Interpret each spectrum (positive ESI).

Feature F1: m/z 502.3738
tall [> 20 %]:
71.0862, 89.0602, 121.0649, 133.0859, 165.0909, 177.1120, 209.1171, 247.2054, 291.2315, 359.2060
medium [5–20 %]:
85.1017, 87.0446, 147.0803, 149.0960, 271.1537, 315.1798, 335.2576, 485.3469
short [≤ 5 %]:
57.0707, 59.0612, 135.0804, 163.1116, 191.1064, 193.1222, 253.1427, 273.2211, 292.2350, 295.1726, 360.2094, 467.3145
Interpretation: Tentatively CCCCCCCCCc1ccc(OCCOCCOCCOCCOCCOCCO)cc1 or a related isomer (C27H48O7, [M+NH4]+). Class: Benzene and substituted derivatives. RT = 3068 s.
Structure candidates for C27H48O7 [M+NH4]+, most likely first: CCCCCCC(C)(C)c1ccc(OCCOCCOCCOCCOCCOCCO)cc1 0.21; CCCCCCCCCc1ccc(OCCOCCOCCOCCOCCOCCO)cc1 0.14; other 0.65
Peaks: 485.3469: C27H49O7+ (loss of NH3); 271.1537: C14H23O5+; 247.2054: C17H27O+; 209.1171: C12H17O3+; 165.0909: C10H13O2+; 163.1116: C11H15O+; 149.0960: C10H13O+; 147.0803: C10H11O+; 135.0804: C9H11O+; 121.0649: C8H9O+; 87.0446: C4H7O2+; 85.1017: C6H13+; 71.0862: C5H11+; 57.0707: C4H9+

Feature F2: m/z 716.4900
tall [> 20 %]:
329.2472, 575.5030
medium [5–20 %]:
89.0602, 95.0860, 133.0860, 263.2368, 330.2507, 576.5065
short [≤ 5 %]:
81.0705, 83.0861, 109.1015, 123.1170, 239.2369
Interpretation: Fragments with one fitting formula: 133.0860 C6H13O3+, 95.0860 C7H11+, 89.0602 C4H9O2+. No confident formula. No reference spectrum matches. RT = 3062 s

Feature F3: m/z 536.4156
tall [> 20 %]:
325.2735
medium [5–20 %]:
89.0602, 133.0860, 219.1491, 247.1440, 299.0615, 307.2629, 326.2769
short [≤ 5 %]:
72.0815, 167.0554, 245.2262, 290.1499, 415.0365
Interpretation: Likely formula C28H54O8 ([M+NH4]+, ion C28H58NO8+). Some main peaks are unassigned, so the spectrum may be mixed. RT = 3061 s

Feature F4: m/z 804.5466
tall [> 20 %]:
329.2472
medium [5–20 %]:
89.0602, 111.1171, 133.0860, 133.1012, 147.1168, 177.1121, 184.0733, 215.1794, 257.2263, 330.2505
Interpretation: Fragments with one fitting formula: 147.1168 C11H15+, 133.1012 C10H13+, 133.0860 C6H13O3+, 111.1171 C8H15+, 89.0602 C4H9O2+. Possible markers: 133.0860 (polyethylene glycol unit), 89.0602 (polyethylene glycol unit). No confident formula. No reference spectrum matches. RT = 3074 s

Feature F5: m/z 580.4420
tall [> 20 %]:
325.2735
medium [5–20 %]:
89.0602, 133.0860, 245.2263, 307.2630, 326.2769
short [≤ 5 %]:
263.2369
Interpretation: Likely formula C30H58O9 ([M+NH4]+, ion C30H62NO9+). Some main peaks are unassigned, so the spectrum may be mixed. RT = 3103 s

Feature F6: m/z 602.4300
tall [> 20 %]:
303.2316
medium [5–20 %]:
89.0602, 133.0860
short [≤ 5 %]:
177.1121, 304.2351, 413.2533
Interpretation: Fragments with one fitting formula: 133.0860 C6H13O3+, 89.0602 C4H9O2+. No confident formula. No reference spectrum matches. RT = 3095 s

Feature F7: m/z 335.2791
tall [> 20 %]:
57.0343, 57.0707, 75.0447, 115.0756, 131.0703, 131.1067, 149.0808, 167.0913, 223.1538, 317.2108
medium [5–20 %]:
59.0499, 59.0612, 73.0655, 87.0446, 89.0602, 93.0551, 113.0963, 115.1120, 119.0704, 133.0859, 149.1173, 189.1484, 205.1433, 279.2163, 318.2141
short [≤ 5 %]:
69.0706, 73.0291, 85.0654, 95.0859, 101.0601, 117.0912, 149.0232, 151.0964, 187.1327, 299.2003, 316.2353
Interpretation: Ranked ion formulas (unconfirmed): C18H39O5+ 0.81. If right, neutral C18H38O5, [M+H]+. Under C18H39O5+: peaks explained: 223.1538 C10H23O5+, 205.1433 C10H21O4+, 189.1484 C10H21O3+, 167.0913 C6H15O5+, 149.1173 C7H17O3+, 149.0808 C6H13O4+, 131.1067 C7H15O2+, 131.0703 C6H11O3+, 119.0704 C5H11O3+, 117.0912 C6H13O2+, 115.1120 C7H15O+, 115.0756 C6H11O2+, 113.0963 C7H13O+, 95.0859 C7H11+, 93.0551 C3H9O3+, 87.0446 C4H7O2+, 75.0447 C3H7O2+, 73.0655 C4H9O+, 73.0291 C3H5O2+, 69.0706 C5H9+, 59.0499 C3H7O+, 57.0707 C4H9+, 57.0343 C3H5O+. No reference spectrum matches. RT = 3060 s

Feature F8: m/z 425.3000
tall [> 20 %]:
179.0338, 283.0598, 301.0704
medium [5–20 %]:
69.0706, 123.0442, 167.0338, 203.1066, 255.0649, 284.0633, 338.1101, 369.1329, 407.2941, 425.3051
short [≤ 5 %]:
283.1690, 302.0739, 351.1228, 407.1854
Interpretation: Fragments with one fitting formula: 123.0442 C7H7O2+, 69.0706 C5H9+. No confident formula. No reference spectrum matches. RT = 3075 s

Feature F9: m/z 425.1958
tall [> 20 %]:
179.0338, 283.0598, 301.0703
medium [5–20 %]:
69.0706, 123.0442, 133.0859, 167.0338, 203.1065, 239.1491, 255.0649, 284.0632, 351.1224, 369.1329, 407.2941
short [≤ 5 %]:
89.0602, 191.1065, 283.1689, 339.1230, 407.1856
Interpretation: Likely formula C25H28O6 ([M+H]+, ion C25H29O6+). RT = 3102 s

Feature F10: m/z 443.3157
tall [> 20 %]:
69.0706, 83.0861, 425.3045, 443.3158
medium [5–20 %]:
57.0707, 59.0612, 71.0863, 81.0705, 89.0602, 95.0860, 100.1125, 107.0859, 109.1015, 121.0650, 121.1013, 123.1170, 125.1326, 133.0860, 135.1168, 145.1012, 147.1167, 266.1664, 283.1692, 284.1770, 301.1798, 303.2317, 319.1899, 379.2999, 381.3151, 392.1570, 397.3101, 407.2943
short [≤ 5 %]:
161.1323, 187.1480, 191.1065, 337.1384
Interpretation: Likely formula C28H42O4 ([M+H]+, ion C28H43O4+). RT = 3060 s.
Peaks: 443.3158: C28H43O4+ (precursor); 407.2943: C28H39O2+ (loss of 2 H2O); 397.3101: C27H41O2+ (loss of CH2O2); 381.3151: C27H41O+ (loss of CH2O3); 379.2999: C27H39O+ (loss of CH2O2 + H2O); 303.2317: C20H31O2+; 301.1798: C19H25O3+; 284.1770: C19H24O2+•; 283.1692: C19H23O2+; 266.1664: C19H22O+•; 191.1065: C12H15O2+; 187.1480: C14H19+; 161.1323: C12H17+; 147.1167: C11H15+; 145.1012: C11H13+; 135.1168: C10H15+; 125.1326: C9H17+; 123.1170: C9H15+; 121.1013: C9H13+; 121.0650: C8H9O+; 109.1015: C8H13+; 107.0859: C8H11+; 95.0860: C7H11+; 83.0861: C6H11+; 81.0705: C6H9+; 71.0863: C5H11+; 69.0706: C5H9+; 57.0707: C4H9+

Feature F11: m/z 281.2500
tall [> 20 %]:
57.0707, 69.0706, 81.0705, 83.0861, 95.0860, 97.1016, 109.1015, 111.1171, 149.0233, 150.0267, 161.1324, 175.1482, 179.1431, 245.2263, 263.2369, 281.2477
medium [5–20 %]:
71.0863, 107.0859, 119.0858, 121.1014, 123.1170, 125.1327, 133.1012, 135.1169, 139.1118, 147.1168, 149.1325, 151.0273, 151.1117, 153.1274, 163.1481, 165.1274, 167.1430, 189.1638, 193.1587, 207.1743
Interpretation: Fragments with one fitting formula: 83.0861 C6H11+, 81.0705 C6H9+, 71.0863 C5H11+, 69.0706 C5H9+. No confident formula. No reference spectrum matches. RT = 3061 s

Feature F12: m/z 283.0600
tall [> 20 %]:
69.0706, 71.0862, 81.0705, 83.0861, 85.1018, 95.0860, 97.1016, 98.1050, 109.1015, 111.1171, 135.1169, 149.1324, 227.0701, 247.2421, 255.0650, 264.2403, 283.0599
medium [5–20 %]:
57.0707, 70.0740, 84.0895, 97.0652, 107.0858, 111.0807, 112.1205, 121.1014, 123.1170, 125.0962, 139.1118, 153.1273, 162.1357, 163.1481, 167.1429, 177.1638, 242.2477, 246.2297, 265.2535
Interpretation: Ion formula C16H11O5+; adduct and structure open. RT = 3071 s

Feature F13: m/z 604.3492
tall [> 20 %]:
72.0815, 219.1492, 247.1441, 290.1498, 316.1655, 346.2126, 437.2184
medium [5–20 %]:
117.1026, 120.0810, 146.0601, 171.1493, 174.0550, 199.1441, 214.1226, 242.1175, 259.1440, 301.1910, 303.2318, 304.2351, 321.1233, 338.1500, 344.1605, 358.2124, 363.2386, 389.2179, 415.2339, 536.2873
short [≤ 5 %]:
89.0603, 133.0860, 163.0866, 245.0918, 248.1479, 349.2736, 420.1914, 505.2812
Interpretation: Tentatively Nidulanin A, C=CC(C)(C)Nc1ccccc1C(=O)CC1NC(=O)C(C(C)C)NC(=O)C(C(C)C)NC(=O)C(Cc2ccccc2)NC1=O or a related isomer (C34H45N5O5, [M+H]+). Class: Carboxylic acids and derivatives. RT = 3072 s.
Structure candidates for C34H45N5O5 [M+H]+, most likely first: Nidulanin A, C=CC(C)(C)Nc1ccccc1C(=O)CC1NC(=O)C(C(C)C)NC(=O)C(C(C)C)NC(=O)C(Cc2ccccc2)NC1=O 0.39; C=CC(C)(C)Nc1ccccc1C(=O)CC1NC(=O)C(Cc2ccccc2)NC(=O)C(C(C)C)NC(=O)C(C(C)C)NC1=O 0.16; other 0.45
Peaks: 536.2873: C29H38N5O5+ (loss of C5H8); 437.2184: C24H29N4O4+; 420.1914: C24H26N3O4+; 415.2339: C22H31N4O4+; 358.2124: C20H28N3O3+; 346.2126: C19H28N3O3+; 344.1605: C18H22N3O4+; 338.1500: C19H20N3O3+; 316.1655: C17H22N3O3+; 304.2351: C13H30N5O3+; 303.2318: C20H31O2+; 301.1910: C18H25N2O2+; 290.1498: C15H20N3O3+; 259.1440: C15H19N2O2+; 247.1441: C14H19N2O2+; 242.1175: C15H16NO2+; 219.1492: C13H19N2O+; 214.1226: C14H16NO+; 199.1441: C10H19N2O2+; 174.0550: C10H8NO2+; 171.1493: C9H19N2O+; 163.0866: C9H11N2O+; 146.0601: C9H8NO+; 120.0810: C8H10N+; 117.1026: C5H13N2O+; 72.0815: C4H10N+

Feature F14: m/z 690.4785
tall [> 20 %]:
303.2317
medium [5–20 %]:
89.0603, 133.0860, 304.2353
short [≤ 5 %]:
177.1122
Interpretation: Best ion formula, uncertain: C34H69NNaO11+. Another ion of the same compound would help confirm this. RT = 3057 s.
Peaks: 303.2317: C20H31O2+; 177.1122: C8H17O4+; 133.0860: C6H13O3+; 89.0603: C4H9O2+

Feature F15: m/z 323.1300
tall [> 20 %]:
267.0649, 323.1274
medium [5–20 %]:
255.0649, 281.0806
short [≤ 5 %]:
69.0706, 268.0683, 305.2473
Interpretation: Best ion formula, uncertain: C20H19O4+. RT = 3080 s

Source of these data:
Organism or sample type: Aspergillus nidulans
Mass spectrometer: Q Exactive
Study design: Aspergillus nidulans wild type is compared with a strain in which the histone deacetylase RpdA is knocked down, to see how HDAC loss changes the secondary metabolome. Three biological replicates of each strain were extracted with organic solvent.
Preparation in this study: Organic solvent extracts of fungal cultures analysed by LC-MS/MS on a Q Exactive.
Extract: organic solvent extract
Genotype: wild type
Strain: FGSC A4
Study: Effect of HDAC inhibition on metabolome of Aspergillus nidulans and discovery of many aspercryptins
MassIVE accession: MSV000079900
